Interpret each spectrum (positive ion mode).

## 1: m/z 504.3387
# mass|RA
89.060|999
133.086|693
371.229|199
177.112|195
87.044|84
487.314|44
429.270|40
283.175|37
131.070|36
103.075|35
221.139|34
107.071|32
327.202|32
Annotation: Tentatively OCCOCCOCCOCCOCCCCOCCOCCOCCOCCOCCO or a related isomer (C22H46O11, [M+NH4]+). Likely class: Organooxygen compounds. Estimated probability 0.52. Retention 4.8 min.
Ranked candidates for C22H46O11 [M+NH4]+: CCOCCOCCOCCOCCOCCOCCOCCOCCOCCOCCO (30%); OCCOCCOCCOCCOCCCCOCCOCCOCCOCCOCCO (3%); none of these (67%)
Peak assignments: 87.044 = C4H7O2+; 89.060 = C4H9O2+; 133.086 = C6H13O3+; 177.112 = C8H17O4+; 371.229 = C16H35O9+; 429.270 = C19H41O10+ loss of C3H9NO; 487.314 = C22H47O11+ loss of NH3

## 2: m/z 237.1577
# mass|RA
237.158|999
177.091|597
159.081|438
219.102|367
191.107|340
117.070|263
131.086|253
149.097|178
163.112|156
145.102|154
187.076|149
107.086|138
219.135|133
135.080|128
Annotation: The ion is C11H22N2NaO2+. This ion alone may not settle the call. Retention 4.8 min.

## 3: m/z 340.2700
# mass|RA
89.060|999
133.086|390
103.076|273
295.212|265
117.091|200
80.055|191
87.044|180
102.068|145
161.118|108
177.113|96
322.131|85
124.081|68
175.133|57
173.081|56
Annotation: Tentative composition C16H38NO6+. Estimated probability 0.59. Retention 4.8 min.
Ranked candidates for C16H34O6 [M+NH4]+: CC(C)OCCOCCOCCOCCOCCOC(C)C (10%); none of these (90%)
Peak assignments: 87.044 = C4H7O2+; 89.060 = C4H9O2+; 103.076 = C5H11O2+; 117.091 = C6H13O2+; 133.086 = C6H13O3+; 161.118 = C8H17O3+; 173.081 = C8H13O4+; 175.133 = C9H19O3+; 177.113 = C8H17O4+; 295.212 = C14H31O6+ loss of C2H7N

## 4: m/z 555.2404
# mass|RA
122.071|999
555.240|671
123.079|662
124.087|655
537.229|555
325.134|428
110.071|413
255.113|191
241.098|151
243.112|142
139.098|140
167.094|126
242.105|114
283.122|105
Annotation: Losses from the precursor: H2O to 537.229. Fragments with one fitting formula: 139.098 C6H11N4+, 124.087 C6H10N3+, 122.071 C6H8N3+, 110.071 C5H8N3+. Commonly read as 110.071 (histidine immonium), though other structures fit. Retention 4.8 min.

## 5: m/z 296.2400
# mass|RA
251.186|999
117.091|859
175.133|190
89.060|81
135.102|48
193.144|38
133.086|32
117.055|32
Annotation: Fragments with one fitting formula: 89.060 C4H9O2+. Retention 4.6 min.

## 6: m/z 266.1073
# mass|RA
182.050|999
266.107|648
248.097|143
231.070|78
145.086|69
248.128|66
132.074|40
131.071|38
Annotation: [M+H]+ of C11H15N5OS, probably CSc1nc(NCC=C(C)CO)c2[nH]cnc2n1. Likely class: Imidazopyrimidines. Estimated probability 0.79. Retention 4.7 min.
Ranked candidates for C11H15N5OS [M+H]+: CSc1nc(NCC=C(C)CO)c2[nH]cnc2n1 (79%); none of these (21%)
Peak assignments: 182.050 = C6H8N5S+ from *Nc1nc(SC)nc2nc[nH]c12; 231.070 = C11H11N4S+ loss of H2O + NH3; 248.097 = C11H14N5S+ loss of H2O; 266.107 = C11H16N5OS+ (precursor)

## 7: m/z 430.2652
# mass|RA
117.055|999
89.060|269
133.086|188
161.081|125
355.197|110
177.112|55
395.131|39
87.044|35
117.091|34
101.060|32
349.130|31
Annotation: Tentatively COCCOCCOCCOCCOCCOCCOCCOCC(=O)OC or a related isomer (C18H36O10, [M+NH4]+). Likely class: Carboxylic acids and derivatives. Estimated probability 0.52. Retention 4.8 min.
Ranked candidates for C18H36O10 [M+NH4]+: COCCOCCOCCOCCOCCOCCOCCOCC(=O)OC (38%); COCCOCCOCCOCCOCCOCCOCCOCCC(=O)O (12%); COC(=O)CCOCCOCCOCCOCCOCCOCCOCCO (7%); none of these (43%)
Peak assignments: 89.060 = C4H9O2+; 117.055 = C5H9O3+; 133.086 = C6H13O3+; 161.081 = C7H13O4+; 177.112 = C8H17O4+; 355.197 = C15H31O9+ loss of C3H9NO

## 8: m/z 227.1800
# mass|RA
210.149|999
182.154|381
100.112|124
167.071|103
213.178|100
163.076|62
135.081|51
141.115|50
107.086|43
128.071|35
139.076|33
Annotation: No confident match or formula. Retention 4.6 min.

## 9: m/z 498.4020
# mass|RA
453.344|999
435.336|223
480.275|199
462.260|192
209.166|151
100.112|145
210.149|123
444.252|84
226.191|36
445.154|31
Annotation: Losses from the precursor: C2H7N to 453.344. Fragments with one fitting formula: 100.112 C6H14N+. Retention 4.7 min.

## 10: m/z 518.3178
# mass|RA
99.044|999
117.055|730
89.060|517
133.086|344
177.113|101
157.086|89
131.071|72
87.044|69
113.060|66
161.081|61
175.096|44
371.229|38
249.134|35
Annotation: Ion C22H48NO12+, likely [M+NH4]+ of C22H44O12; structure open. This scan alone may not settle the call. Estimated probability 0.79. Retention 4.8 min.
Peak assignments: 87.044 = C4H7O2+; 89.060 = C4H9O2+; 99.044 = C5H7O2+; 113.060 = C6H9O2+; 117.055 = C5H9O3+; 131.071 = C6H11O3+; 133.086 = C6H13O3+; 157.086 = C8H13O3+; 161.081 = C7H13O4+; 175.096 = C8H15O4+; 177.113 = C8H17O4+

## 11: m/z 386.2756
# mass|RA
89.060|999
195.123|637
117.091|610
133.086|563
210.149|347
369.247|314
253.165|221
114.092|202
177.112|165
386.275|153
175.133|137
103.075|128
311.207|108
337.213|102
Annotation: The ion is C17H40NO8+. Likely class: Organooxygen compounds. This scan alone may not settle the call. Estimated probability 0.94. Retention 4.7 min.
Peak assignments: 89.060 = C4H9O2+; 103.075 = C5H11O2+; 117.091 = C6H13O2+; 133.086 = C6H13O3+; 175.133 = C9H19O3+; 177.112 = C8H17O4+; 195.123 = C8H19O5+; 210.149 = C12H20NO2+; 253.165 = C11H25O6+; 311.207 = C14H31O7+ loss of C3H9NO; 369.247 = C17H37O8+ loss of NH3; 386.275 = C17H40NO8+ (precursor)

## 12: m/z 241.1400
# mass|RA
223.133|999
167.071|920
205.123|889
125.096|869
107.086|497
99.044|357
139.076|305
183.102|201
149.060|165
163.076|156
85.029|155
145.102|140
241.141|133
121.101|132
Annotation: Unknown. Retention 4.7 min.

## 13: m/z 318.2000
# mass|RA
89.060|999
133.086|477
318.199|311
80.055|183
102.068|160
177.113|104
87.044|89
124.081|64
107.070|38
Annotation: Fragments with one fitting formula: 133.086 C6H13O3+, 89.060 C4H9O2+, 87.044 C4H7O2+. Commonly read as 133.086 (polyethylene glycol unit), 89.060 (polyethylene glycol unit), though other structures fit. Retention 4.7 min.

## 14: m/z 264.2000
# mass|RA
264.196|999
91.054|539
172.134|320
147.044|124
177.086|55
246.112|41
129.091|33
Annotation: Tentative formulas, best first: C13H30NO2S+ (score 0.16, explains 46%). Retention 4.7 min.

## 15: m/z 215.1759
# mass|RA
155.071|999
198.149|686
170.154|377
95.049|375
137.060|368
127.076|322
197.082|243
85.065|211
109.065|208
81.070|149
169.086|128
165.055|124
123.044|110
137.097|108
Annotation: Ion C11H23N2O2+, likely [M+H]+ of C11H22N2O2; structure open. Estimated probability 0.96. Retention 4.8 min.
Ranked candidates for C11H22N2O2 [M+H]+: N'-pentylhexanediamide, CCCCCNC(=O)CCCCC(N)=O (22%); N'-(3-methylbutyl)hexanediamide, CC(C)CCNC(=O)CCCCC(N)=O (3%); none of these (75%)
Peak assignments: 81.070 = C6H9+; 85.065 = C5H9O+; 95.049 = C6H7O+; 109.065 = C7H9O+; 127.076 = C7H11O2+ loss of C4H12N2; 137.097 = C9H13O+ loss of C2H10N2O; 170.154 = C10H20NO+ loss of CH3NO; 198.149 = C11H20NO2+ loss of NH3

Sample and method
Sample origin: Pseudo-nitzschia delicatissima
Acquired on: Q-Exactive
Extract: filtered (DOM)
Material: culture dissolved organic matter
Data set: Pseudonitzschia Metabolomes
